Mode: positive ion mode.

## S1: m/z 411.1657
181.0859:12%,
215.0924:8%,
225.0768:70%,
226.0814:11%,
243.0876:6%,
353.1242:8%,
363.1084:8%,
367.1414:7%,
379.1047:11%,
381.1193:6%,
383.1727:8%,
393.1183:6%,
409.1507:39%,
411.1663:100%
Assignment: Tentative formulas, best first: C21H23N4O5+ (score 0.18, explains 82%). tR 293 s.

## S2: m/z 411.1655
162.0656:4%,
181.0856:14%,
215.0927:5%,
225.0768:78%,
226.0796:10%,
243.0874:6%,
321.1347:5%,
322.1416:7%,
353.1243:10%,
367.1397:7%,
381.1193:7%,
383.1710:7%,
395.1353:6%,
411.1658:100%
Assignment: Tentative formulas, best first: C16H28N4NaO5S+ (score 0.09, explains 100%). tR 309 s.

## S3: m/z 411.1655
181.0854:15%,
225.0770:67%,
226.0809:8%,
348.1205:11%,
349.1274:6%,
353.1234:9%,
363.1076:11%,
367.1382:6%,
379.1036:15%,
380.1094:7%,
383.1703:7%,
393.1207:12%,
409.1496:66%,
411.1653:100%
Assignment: Losses from the precursor: CO to 383.1703. Tentative formulas, best first: C21H23N4O5+ (score 0.16, explains 82%). tR 315 s.

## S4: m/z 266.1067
134.0452:25% C5H4N5+ (C6H12OS lost),
165.0220:9% C6H5N4S+ (C5H11NO lost),
182.0487:100% C6H8N5S+ (C5H8O lost),
222.0576:5%,
248.0952:11% C11H14N5S+ (H2O lost),
266.1064:76% C11H16N5OS+ precursor
Assignment: [M+H]+ of C11H15N5OS, probably CSc1nc(NCC=C(C)CO)c2[nH]cnc2n1. Class: Imidazopyrimidines. tR 287 s.
Chance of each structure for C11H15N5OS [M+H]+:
CSc1nc(NCC=C(C)CO)c2[nH]cnc2n1, p=0.79
not listed, p=0.21

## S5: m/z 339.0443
81.0444:4% C4H5N2+,
123.0660:32% C5H7N4+,
187.0980:4% C10H11N4+ (C3H5BrO2 lost),
188.1030:5%,
215.0925:10% C11H11N4O+ (C2H5BrO lost),
216.0997:10% C11H12N4O+•,
231.0869:10% C11H11N4O2+ (C2H5Br lost),
295.0195:7%,
297.0162:5%,
323.0129:54% C12H12BrN4O2+ (CH4 lost),
324.0190:12%,
325.0117:34%,
326.0149:5%,
339.0445:100% C13H16BrN4O2+ precursor
Assignment: [M+H]+ of C13H15BrN4O2, probably Brodimoprim, COc1cc(Cc2cnc(N)nc2N)cc(OC)c1Br. Class: Phenol ethers. tR 316 s.
Chance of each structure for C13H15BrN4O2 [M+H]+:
Brodimoprim, COc1cc(Cc2cnc(N)nc2N)cc(OC)c1Br, p=0.78
COc1cc(Cc2cnc(N)nc2N)cc(Br)c1OC, p=0.12
not listed, p=0.10

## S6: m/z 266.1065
134.0453:23% C5H4N5+ (C6H12OS lost),
165.0214:6% C6H5N4S+ (C5H11NO lost),
182.0489:100% C6H8N5S+ (C5H8O lost),
183.0526:8%,
207.0344:9%,
222.0592:12%,
248.0956:5% C11H14N5S+ (H2O lost),
264.0677:8%,
266.1064:64% C11H16N5OS+ precursor
Assignment: [M+H]+ of C11H15N5OS, probably CSc1nc(NCC=C(C)CO)c2[nH]cnc2n1. Class: Imidazopyrimidines. tR 301 s.
Chance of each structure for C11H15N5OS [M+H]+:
CSc1nc(NCC=C(C)CO)c2[nH]cnc2n1, p=0.72
not listed, p=0.28

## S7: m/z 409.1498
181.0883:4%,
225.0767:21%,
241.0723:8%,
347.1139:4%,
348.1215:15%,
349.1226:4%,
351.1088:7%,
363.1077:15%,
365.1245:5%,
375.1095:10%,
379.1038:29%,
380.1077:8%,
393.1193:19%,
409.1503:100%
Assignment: Losses from the precursor: C2H6O to 363.1077. Tentative formulas, best first: C21H21N4O5+ (score 0.11, explains 81%). tR 316 s.

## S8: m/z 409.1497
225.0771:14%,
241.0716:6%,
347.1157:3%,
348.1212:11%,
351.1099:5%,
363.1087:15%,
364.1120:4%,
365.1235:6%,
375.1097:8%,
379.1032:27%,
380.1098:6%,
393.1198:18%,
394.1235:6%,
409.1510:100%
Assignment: Losses from the precursor: C2H6O to 363.1087. Tentative formulas, best first: C15H32NaO7P2+ (score 0.12, explains 85%). tR 318 s.

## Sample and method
Species: Burkholderia cenocepacia
MS platform: impact II
Preparation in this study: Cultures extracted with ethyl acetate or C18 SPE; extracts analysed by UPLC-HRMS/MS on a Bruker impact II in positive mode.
Strain: K56-2
Medium: M9 minimal medium
Extract: ethyl acetate
Genotype: hmgA mutant (pyomelanin-producing)
Method: positive mode, impact II
Project: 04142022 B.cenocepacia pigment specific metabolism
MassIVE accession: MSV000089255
